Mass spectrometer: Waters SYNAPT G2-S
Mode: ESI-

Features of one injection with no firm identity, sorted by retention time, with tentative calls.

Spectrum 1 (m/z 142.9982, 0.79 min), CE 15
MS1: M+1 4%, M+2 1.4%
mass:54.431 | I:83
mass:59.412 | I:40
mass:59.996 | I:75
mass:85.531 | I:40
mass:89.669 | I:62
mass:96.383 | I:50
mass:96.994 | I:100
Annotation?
Neutral losses: CH2O2 to 96.994. Ion formula probably C5H3O5-. This ion alone may not settle the call. Much of the strong signal is not assigned to this ion.

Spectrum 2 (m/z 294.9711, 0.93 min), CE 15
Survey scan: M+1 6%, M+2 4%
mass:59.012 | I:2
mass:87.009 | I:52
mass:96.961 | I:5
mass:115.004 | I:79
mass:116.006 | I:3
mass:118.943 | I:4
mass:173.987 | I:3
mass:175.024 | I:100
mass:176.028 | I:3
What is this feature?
No confident formula. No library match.

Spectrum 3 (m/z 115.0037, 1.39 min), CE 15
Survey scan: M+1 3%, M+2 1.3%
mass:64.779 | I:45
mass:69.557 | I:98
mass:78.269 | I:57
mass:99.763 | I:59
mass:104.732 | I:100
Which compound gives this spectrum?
Composition C4H3O4-; not identified further. This ion alone may not settle the call. Much of the strong signal is not assigned to this ion.

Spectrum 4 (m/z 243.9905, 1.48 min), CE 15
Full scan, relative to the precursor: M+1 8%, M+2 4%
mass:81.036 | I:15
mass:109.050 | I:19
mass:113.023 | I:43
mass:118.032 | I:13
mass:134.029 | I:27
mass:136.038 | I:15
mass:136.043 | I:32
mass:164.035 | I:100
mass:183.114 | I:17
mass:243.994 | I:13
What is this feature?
Neutral losses: SO3 to 164.035. Ion formula probably C8H6NO6S-. This scan alone may not settle the call. Much of the strong signal is not assigned to this ion.

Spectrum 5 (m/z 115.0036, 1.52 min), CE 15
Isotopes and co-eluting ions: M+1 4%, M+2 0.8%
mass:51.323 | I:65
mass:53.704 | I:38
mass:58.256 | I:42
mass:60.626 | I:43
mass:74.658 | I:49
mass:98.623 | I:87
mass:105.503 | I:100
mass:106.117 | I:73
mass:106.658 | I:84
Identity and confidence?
Composition C4H3O4-; not identified further. This ion alone may not settle the call. Much of the strong signal is not assigned to this ion.

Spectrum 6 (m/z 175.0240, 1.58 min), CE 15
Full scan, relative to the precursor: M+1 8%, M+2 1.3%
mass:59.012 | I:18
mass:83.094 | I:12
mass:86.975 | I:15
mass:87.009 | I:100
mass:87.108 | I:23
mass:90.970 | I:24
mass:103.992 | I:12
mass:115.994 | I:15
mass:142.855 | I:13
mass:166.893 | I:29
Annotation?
Composition C6H7O6-; not identified further. This scan alone may not settle the call. Much of the strong signal is not assigned to this ion.

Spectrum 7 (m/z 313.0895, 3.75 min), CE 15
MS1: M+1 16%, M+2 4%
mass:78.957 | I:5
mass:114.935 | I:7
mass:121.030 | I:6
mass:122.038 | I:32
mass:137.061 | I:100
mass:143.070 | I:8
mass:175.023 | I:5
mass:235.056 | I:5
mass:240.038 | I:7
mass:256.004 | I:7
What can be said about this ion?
No confident formula. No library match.

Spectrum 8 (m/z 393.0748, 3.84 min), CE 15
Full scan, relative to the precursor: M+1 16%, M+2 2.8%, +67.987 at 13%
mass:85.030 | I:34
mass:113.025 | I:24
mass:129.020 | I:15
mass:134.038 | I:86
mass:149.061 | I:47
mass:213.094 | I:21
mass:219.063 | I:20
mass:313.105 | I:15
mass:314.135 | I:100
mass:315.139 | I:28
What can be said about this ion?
No confident formula. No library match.
